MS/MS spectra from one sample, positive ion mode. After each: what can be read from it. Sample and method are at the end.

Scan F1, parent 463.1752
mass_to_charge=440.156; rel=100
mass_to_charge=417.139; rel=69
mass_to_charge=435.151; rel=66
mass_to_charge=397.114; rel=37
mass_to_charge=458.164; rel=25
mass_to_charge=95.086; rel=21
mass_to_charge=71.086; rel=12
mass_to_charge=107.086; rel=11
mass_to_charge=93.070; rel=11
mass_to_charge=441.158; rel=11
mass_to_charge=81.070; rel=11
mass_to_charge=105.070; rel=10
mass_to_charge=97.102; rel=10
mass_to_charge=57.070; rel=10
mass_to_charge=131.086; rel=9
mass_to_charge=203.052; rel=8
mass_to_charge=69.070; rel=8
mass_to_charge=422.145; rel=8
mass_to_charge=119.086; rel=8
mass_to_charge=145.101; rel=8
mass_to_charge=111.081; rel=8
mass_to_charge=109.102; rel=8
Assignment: Fragments with one fitting formula: 145.101 C11H13+, 131.086 C10H11+, 119.086 C9H11+, 111.081 C7H11O+, 109.102 C8H13+, 107.086 C8H11+, 105.070 C8H9+, 97.102 C7H13+, 95.086 C7H11+, 93.070 C7H9+, 81.070 C6H9+, 71.086 C5H11+, 69.070 C5H9+, 57.070 C4H9+. Retention time: 6.3 min.

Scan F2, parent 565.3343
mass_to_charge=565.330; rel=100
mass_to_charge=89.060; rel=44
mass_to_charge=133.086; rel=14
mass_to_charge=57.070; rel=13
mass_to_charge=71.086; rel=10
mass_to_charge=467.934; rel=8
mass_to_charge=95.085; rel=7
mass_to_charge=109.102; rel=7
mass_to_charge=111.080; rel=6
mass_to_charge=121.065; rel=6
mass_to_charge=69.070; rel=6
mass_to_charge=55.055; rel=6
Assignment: Fragments with one fitting formula: 133.086 C6H13O3+, 121.065 C8H9O+, 109.102 C8H13+, 95.085 C7H11+, 89.060 C4H9O2+, 71.086 C5H11+, 69.070 C5H9+, 57.070 C4H9+, 55.055 C4H7+. Ranked ion formulas (unconfirmed): C31H49O9+ (85% of fragment height). Retention time: 6.3 min.

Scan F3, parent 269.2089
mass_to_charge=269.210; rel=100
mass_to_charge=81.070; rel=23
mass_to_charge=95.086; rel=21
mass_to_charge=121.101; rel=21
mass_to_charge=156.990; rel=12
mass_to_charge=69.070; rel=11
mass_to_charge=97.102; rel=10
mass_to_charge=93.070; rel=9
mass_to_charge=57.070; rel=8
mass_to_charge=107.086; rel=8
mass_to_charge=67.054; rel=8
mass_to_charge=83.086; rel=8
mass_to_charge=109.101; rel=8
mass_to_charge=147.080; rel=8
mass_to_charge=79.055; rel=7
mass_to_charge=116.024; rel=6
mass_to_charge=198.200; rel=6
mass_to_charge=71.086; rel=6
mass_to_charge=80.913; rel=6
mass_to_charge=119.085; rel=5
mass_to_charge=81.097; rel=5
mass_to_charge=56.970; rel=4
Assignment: Fragments with one fitting formula: 109.101 C8H13+, 71.086 C5H11+, 69.070 C5H9+, 67.054 C5H7+, 57.070 C4H9+. Retention time: 6.3 min.

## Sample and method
MS platform: Q Exactive
Sample: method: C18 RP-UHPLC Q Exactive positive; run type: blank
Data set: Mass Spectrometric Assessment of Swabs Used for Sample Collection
